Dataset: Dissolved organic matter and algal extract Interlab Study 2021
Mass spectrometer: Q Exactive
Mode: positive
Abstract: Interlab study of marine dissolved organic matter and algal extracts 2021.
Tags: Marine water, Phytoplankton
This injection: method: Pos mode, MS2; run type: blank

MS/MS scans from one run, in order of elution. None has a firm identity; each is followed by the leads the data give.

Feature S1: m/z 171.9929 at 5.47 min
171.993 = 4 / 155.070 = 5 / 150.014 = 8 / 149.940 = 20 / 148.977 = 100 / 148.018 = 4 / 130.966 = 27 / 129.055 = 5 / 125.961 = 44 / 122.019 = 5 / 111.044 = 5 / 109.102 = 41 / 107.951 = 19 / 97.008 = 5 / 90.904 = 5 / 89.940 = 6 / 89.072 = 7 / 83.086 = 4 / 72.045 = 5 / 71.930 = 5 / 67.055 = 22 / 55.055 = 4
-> Reads as inorganic or metal-containing ion. (p = 0.80)

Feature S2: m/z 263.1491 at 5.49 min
235.127 = 2 / 234.124 = 6 / 221.075 = 3 / 220.072 = 9 / 218.100 = 5 / 217.097 = 14 / 202.061 = 5 / 149.035 = 3 / 114.063 = 4 / 113.060 = 100 "C6H9O2+ loss of C6H14O4" / 86.097 = 5 / 69.071 = 4 / 69.034 = 6 "C4H5O+ loss of C8H18O5"
-> Tentative composition C12H23O6+. (p = 0.51)

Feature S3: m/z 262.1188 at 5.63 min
262.119 = 100 "C13H16N3O3+ (precursor)" / 245.153 = 9 / 234.124 = 16 "C12H16N3O2+ loss of CO" / 220.169 = 3 / 220.072 = 24 "C10H10N3O3+ loss of C3H6" / 217.159 = 3 / 217.097 = 35 "C12H13N2O2+ loss of CH3NO" / 216.113 = 3 "C12H14N3O+ loss of CH2O2" / 206.118 = 4 "C12H16NO2+ loss of CN2O" / 202.061 = 11 "C10H8N3O2+ loss of C3H8O" / 199.087 = 3 / 189.091 = 15 "C12H13O2+ loss of CH3N3O" / 173.107 = 3 / 161.096 = 4 "C11H13O+ loss of C2H3N3O2" / 149.060 = 4 "C9H9O2+ loss of C4H7N3O" / 149.034 = 8 "C7H5N2O2+ loss of C6H11NO" / 147.081 = 3 / 113.060 = 18 "C6H9O2+ loss of C7H7N3O" / 86.097 = 10 "C5H12N+ loss of C8H4N2O3" / 69.071 = 8 "C5H9+ loss of C8H7N3O3" / 58.066 = 73 "C3H8N+" / 57.071 = 18 "C4H9+"
-> Likely Imazapyr, CC(C)C1(C)NC(c2ncccc2C(=O)O)=NC1=O or a close isomer (C13H15N3O3, [M+H]+). (p = 0.75).
Candidates for C13H15N3O3 [M+H]+, with the chance of each: Imazapyr, CC(C)C1(C)NC(c2ncccc2C(=O)O)=NC1=O, p=29%; none of these, p=71%

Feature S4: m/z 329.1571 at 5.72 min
329.157 = 100 "C14H26NaO7+ (precursor)" / 256.123 = 5 / 255.120 = 35 "C11H20NaO5+ loss of C3H6O2" / 241.084 = 3 / 197.078 = 14 "C8H14NaO4+ loss of C6H12O3" / 183.063 = 26 "C7H12NaO4+ loss of C7H14O3" / 181.083 = 12 "C8H14NaO3+ loss of C6H12O4" / 165.052 = 4 "C7H10NaO3+ loss of C7H16O4" / 138.064 = 4 / 137.057 = 18 "C6H10NaO2+ loss of C8H16O5" / 125.021 = 6 "C4H6NaO3+" / 123.080 = 8 / 123.042 = 21 "C5H8NaO2+" / 114.091 = 4 / 111.081 = 5 "C7H11O+" / 111.044 = 3 / 101.060 = 4 "C5H9O2+" / 98.984 = 6 / 97.065 = 4 "C6H9O+" / 95.047 = 3 "C4H8NaO+" / 83.049 = 4 "C5H7O+" / 80.024 = 5
-> Likely formula C14H26O7 ([M+Na]+, ion C14H26NaO7+). (p = 0.80)

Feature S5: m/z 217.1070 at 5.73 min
217.107 = 74 "C10H17O5+ (precursor)" / 199.096 = 7 "C10H15O4+ loss of H2O" / 176.972 = 3 / 174.084 = 5 / 173.081 = 79 "C8H13O4+ loss of C2H4O" / 156.073 = 5 / 155.070 = 100 "C8H11O3+ loss of C2H6O2" / 151.938 = 4 / 147.065 = 3 / 129.055 = 34 "C6H9O3+ loss of C4H8O2" / 127.076 = 6 "C7H11O2+ loss of C3H6O3" / 113.060 = 3 / 112.048 = 2 / 111.044 = 45 "C6H7O2+ loss of C4H10O3" / 101.060 = 15 "C5H9O2+ loss of C5H8O3" / 89.060 = 12 "C4H9O2+ loss of C6H8O3" / 89.024 = 3 / 87.045 = 4 / 85.066 = 4 "C5H9O+ loss of C5H8O4" / 83.086 = 2 / 83.050 = 20 "C5H7O+ loss of C5H10O4" / 55.055 = 12 "C4H7+ loss of C6H10O5"
-> Tentatively Lactone G (AA-DEG), O=C1CCCCC(=O)OCCOCCO1 or a related isomer (C10H16O5, [M+H]+). (p = 0.62).
Candidates for C10H16O5 [M+H]+, with the chance of each: Lactone G (AA-DEG), O=C1CCCCC(=O)OCCOCCO1, p=36%; none of these, p=64%

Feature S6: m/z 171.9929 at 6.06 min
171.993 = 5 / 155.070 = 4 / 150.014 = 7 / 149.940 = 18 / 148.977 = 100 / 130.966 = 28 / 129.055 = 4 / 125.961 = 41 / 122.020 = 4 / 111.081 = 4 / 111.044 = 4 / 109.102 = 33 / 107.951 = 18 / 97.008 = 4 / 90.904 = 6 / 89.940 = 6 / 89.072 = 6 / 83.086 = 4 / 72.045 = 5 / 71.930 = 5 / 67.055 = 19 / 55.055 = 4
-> Reads as inorganic or metal-containing ion. (p = 0.80)

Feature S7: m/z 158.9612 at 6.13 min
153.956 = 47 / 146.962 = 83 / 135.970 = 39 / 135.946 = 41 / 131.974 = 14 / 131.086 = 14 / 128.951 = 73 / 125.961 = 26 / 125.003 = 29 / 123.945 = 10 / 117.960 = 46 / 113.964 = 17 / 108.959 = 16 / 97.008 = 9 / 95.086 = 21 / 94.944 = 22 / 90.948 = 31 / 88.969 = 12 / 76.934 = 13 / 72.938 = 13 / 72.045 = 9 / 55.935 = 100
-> Reads as inorganic or metal-containing ion. (p = 0.80)

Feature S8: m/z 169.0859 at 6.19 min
169.086 = 19 "C9H13O3+ (precursor)" / 151.075 = 7 "C9H11O2+ loss of H2O" / 146.980 = 15 / 146.961 = 100 / 128.951 = 77 / 127.076 = 9 "C7H11O2+ loss of C2H2O" / 125.096 = 9 / 124.112 = 6 / 123.966 = 5 / 123.081 = 57 / 111.045 = 19 "C6H7O2+ loss of C3H6O" / 110.068 = 7 / 109.065 = 95 "C7H9O+ loss of C2H4O2" / 107.086 = 9 "C8H11+ loss of CH2O3" / 97.102 = 10 "C7H13+ loss of C2O3" / 95.086 = 6 "C7H11+ loss of C2H2O3" / 88.969 = 10 / 83.086 = 9 "C6H11+ loss of C3H2O3" / 81.071 = 43 "C6H9+ loss of C3H4O3" / 79.055 = 7 "C6H7+ loss of C3H6O3" / 67.055 = 7 "C5H7+ loss of C4H6O3" / 55.935 = 9
-> The ion is C9H13O3+. (p = 0.99).
Candidates for C9H12O3 [M+H]+, with the chance of each: 3-methyl-2-(3-oxobutyl)-2H-furan-5-one, CC(=O)CCC1OC(=O)C=C1C, p=8%; CC(=O)CCC1=C(C)COC1=O (in silico), p=4%; 3,5-dimethyl-5-(2-oxopropyl)furan-2-one, CC(=O)CC1(C)C=C(C)C(=O)O1, p=3%; none of these, p=85%

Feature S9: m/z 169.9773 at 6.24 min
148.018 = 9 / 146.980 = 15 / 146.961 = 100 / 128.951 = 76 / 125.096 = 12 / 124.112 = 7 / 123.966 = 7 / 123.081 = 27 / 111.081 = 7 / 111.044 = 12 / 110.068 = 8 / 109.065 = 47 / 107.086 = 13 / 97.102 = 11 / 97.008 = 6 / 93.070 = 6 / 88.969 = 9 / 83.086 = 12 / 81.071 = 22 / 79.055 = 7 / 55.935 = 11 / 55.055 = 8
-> No annotation.

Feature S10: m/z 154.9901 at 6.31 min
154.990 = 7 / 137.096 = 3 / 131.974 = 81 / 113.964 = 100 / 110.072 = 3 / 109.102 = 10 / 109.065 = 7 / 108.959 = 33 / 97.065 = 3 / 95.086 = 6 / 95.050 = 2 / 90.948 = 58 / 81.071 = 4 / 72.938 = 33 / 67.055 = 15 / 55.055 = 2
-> Reads as inorganic or metal-containing ion. (p = 0.80)

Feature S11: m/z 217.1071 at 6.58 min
217.107 = 72 "C10H17O5+ (precursor)" / 199.096 = 7 "C10H15O4+ loss of H2O" / 176.972 = 3 / 175.112 = 3 / 174.085 = 5 / 173.081 = 71 "C8H13O4+ loss of C2H4O" / 156.074 = 5 / 155.070 = 100 "C8H11O3+ loss of C2H6O2" / 153.936 = 3 / 151.938 = 3 / 147.065 = 2 / 129.055 = 33 "C6H9O3+ loss of C4H8O2" / 127.076 = 5 "C7H11O2+ loss of C3H6O3" / 111.044 = 47 "C6H7O2+ loss of C4H10O3" / 101.060 = 16 "C5H9O2+ loss of C5H8O3" / 89.060 = 11 "C4H9O2+ loss of C6H8O3" / 89.024 = 3 / 87.045 = 4 / 85.066 = 4 / 83.086 = 3 / 83.050 = 19 "C5H7O+ loss of C5H10O4" / 55.055 = 10 "C4H7+ loss of C6H10O5"
-> Tentatively Lactone G (AA-DEG), O=C1CCCCC(=O)OCCOCCO1 or a related isomer (C10H16O5, [M+H]+). (p = 0.62).
Candidates for C10H16O5 [M+H]+, with the chance of each: Lactone G (AA-DEG), O=C1CCCCC(=O)OCCOCCO1, p=36%; none of these, p=64%

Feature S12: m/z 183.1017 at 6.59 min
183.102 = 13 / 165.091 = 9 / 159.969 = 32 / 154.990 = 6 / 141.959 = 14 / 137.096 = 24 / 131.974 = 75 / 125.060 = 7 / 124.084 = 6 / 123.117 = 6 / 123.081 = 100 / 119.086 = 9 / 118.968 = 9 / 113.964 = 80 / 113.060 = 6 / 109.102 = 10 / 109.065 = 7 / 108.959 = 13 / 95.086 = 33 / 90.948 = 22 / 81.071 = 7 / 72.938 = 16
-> Likely formula C10H14O3 ([M+H]+, ion C10H15O3+). Some main peaks are unassigned, so the spectrum may be mixed.

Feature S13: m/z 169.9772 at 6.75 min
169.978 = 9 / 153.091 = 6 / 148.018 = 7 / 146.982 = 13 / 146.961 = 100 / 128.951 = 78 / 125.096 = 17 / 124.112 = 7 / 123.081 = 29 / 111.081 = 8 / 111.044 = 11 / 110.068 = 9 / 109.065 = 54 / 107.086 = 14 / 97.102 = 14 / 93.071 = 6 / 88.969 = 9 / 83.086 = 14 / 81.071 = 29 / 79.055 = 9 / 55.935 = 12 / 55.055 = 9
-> Unknown.

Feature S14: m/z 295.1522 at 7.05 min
295.152 = 100 "C16H23O5+ (precursor)" / 237.109 = 30 / 235.131 = 10 "C14H19O3+ loss of C2H4O2" / 195.100 = 15 / 181.084 = 32 / 179.107 = 6 "C11H15O2+ loss of C5H8O3" / 179.068 = 7 / 175.112 = 6 "C12H15O+ loss of C4H8O4" / 139.075 = 7 "C8H11O2+ loss of C8H12O3" / 137.096 = 12 / 125.060 = 8 "C7H9O2+ loss of C9H14O3" / 123.081 = 26 / 123.042 = 46 / 119.086 = 8 "C9H11+ loss of C7H12O5" / 111.081 = 7 "C7H11O+ loss of C9H12O4" / 109.102 = 7 "C8H13+ loss of C8H10O5" / 109.065 = 9 "C7H9O+ loss of C9H14O4" / 107.086 = 6 "C8H11+ loss of C8H12O5" / 101.060 = 9 "C5H9O2+ loss of C11H14O3" / 99.044 = 8 "C5H7O2+ loss of C11H16O3" / 97.066 = 7 "C6H9O+ loss of C10H14O4" / 95.086 = 13 "C7H11+"
-> Likely formula C16H22O5 ([M+H]+, ion C16H23O5+). This scan alone may not settle the call. (p = 0.79)

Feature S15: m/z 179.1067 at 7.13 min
179.107 = 86 "C11H15O2+ (precursor)" / 162.128 = 11 / 161.132 = 7 / 161.096 = 29 "C11H13O+ loss of H2O" / 155.974 = 18 / 151.111 = 11 "C10H15O+ loss of CO" / 146.961 = 13 / 137.096 = 100 / 133.101 = 23 "C10H13+ loss of CH2O2" / 128.951 = 8 / 123.081 = 8 / 121.101 = 19 / 121.065 = 17 "C8H9O+ loss of C3H6O" / 119.086 = 17 "C9H11+ loss of C2H4O2" / 119.049 = 8 "C8H7O+ loss of C3H8O" / 109.102 = 8 "C8H13+ loss of C3H2O2" / 109.065 = 9 "C7H9O+ loss of C4H6O" / 105.070 = 10 "C8H9+ loss of C3H6O2" / 95.086 = 17 "C7H11+ loss of C4H4O2" / 93.071 = 8 "C7H9+ loss of C4H6O2" / 91.055 = 8 "C7H7+ loss of C4H8O2" / 56.966 = 12
-> Likely formula C11H14O2 ([M+H]+, ion C11H15O2+). (p = 0.81).
Candidates for C11H14O2 [M+H]+, with the chance of each: 3-acetyl-2,4,4-trimethylcyclohexa-2,5-dien-1-one, CC(=O)C1=C(C)C(=O)C=CC1(C)C, p=16%; 2,6-dimethyl-6-(2-oxopropyl)cyclohexa-2,4-dien-1-one, CC(=O)CC1(C)C=CC=C(C)C1=O, p=10%; 5-acetyl-4,6,6-trimethylcyclohexa-2,4-dien-1-one, CC(=O)C1=C(C)C=CC(=O)C1(C)C, p=7%; none of these, p=67%

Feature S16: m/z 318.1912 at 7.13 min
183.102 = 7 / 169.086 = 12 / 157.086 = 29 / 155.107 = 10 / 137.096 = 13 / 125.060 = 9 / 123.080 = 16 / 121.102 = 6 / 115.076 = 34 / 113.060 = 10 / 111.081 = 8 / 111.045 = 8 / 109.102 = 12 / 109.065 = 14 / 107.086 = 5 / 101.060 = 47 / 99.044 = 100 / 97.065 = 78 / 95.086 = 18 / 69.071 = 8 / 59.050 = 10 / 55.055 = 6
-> Formula candidates: C15H28NO6+, score 0.63. Under C15H28NO6+: peaks explained: 183.102 C10H15O3+, 169.086 C9H13O3+, 157.086 C8H13O3+, 155.107 C9H15O2+, 125.060 C7H9O2+, 115.076 C6H11O2+, 113.060 C6H9O2+, 111.081 C7H11O+, 111.045 C6H7O2+, 109.102 C8H13+, 109.065 C7H9O+, 107.086 C8H11+, 101.060 C5H9O2+, 99.044 C5H7O2+, 97.065 C6H9O+, 95.086 C7H11+, 69.071 C5H9+, 59.050 C3H7O+, 55.055 C4H7+.

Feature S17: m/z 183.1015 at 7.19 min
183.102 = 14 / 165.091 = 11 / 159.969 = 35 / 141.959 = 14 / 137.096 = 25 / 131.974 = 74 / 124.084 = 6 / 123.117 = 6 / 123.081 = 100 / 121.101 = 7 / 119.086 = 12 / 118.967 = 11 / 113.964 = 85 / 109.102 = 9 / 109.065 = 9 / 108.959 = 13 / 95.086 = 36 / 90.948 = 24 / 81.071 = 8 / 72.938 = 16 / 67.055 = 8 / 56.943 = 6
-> Likely formula C10H14O3 ([M+H]+, ion C10H15O3+). Some main peaks are unassigned, so the spectrum may be mixed.

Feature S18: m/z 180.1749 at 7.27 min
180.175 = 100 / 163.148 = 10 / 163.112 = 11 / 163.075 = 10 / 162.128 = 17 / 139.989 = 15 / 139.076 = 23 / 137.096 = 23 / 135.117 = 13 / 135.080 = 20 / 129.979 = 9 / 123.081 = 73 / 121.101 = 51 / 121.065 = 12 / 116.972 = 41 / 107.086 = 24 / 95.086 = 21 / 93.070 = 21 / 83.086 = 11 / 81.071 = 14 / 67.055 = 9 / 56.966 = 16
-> The ion is C12H22N+.

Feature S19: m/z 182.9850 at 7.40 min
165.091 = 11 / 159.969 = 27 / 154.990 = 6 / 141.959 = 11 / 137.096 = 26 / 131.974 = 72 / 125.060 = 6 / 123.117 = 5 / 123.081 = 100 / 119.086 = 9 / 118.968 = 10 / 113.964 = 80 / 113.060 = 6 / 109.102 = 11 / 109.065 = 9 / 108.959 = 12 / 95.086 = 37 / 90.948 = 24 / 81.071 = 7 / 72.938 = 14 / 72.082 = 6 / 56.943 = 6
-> Reads as inorganic or metal-containing ion. (p = 0.80)

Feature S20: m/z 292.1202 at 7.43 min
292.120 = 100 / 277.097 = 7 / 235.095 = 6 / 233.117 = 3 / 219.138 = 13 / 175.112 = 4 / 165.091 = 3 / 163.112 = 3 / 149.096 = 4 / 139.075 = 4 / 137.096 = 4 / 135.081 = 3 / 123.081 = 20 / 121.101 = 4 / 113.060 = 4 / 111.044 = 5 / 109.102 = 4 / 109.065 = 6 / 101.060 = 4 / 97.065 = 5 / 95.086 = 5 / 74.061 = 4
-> Low-mass fragments fit 74.061 C3H8NO+. Formula candidates: C15H19ClN3O+, score 0.12.

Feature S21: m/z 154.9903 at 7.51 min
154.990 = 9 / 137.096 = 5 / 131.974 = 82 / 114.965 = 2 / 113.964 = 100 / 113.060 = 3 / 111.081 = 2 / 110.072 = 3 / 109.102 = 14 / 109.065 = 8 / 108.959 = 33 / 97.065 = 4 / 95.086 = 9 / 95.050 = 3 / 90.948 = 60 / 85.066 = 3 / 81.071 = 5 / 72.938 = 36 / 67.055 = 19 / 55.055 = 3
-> Probably not a sample metabolite as such: iron adduct ion, FeC4H7N2O+. (p = 0.96)

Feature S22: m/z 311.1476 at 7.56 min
311.147 = 100 "C14H24NaO6+ (precursor)" / 253.141 = 11 / 237.109 = 45 "C11H18NaO4+ loss of C3H6O2" / 193.085 = 14 / 181.084 = 12 "C8H14NaO3+ loss of C6H10O3" / 139.075 = 15 / 137.096 = 20 / 135.081 = 14 "C9H11O+ loss of C5H13NaO5" / 123.080 = 51 / 123.042 = 48 "C5H8NaO2+ loss of C9H16O4" / 121.101 = 19 / 113.060 = 18 "C6H9O2+ loss of C8H15NaO4" / 111.081 = 20 "C7H11O+" / 111.044 = 13 "C6H7O2+" / 109.102 = 21 "C8H13+" / 109.065 = 15 "C7H9O+" / 107.086 = 15 "C8H11+" / 101.060 = 15 "C5H9O2+" / 99.045 = 21 "C5H7O2+" / 97.065 = 28 "C6H9O+" / 95.086 = 17 "C7H11+" / 83.086 = 11 "C6H11+"
-> Tentative composition C14H24NaO6+. (p = 0.77)
